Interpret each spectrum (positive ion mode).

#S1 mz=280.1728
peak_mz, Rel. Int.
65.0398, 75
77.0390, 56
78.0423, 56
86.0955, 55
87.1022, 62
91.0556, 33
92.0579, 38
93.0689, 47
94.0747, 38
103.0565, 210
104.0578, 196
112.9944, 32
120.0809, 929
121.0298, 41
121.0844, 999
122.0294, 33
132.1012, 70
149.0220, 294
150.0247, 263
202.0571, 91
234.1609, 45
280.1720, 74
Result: Composition C15H23N2O3+; not identified further. The selected precursor is its M+1 isotope peak. Eluted at 494 s.

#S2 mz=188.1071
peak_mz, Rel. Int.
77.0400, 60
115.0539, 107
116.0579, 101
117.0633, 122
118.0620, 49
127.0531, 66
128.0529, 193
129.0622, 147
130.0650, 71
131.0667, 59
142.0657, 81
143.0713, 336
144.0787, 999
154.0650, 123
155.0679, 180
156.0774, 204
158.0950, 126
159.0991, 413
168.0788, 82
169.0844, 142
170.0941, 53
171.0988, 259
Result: Likely formula C12H13NO ([M+H]+, ion C12H14NO+). Some main peaks are unassigned, so the spectrum may be mixed. Eluted at 497 s.

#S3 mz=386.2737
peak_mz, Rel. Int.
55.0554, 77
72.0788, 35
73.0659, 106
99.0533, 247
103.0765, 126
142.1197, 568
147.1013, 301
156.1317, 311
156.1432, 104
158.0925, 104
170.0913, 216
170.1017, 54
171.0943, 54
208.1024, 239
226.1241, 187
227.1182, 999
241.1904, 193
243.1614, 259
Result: Small ions: 103.0765 C5H11O2+, 73.0659 C4H9O+, 55.0554 C4H7+. Eluted at 498 s.

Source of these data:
Source given for the study: vinegar
MS platform: Agilent 5977B,  TripleTOF5600
Material: commercial vinegar
Data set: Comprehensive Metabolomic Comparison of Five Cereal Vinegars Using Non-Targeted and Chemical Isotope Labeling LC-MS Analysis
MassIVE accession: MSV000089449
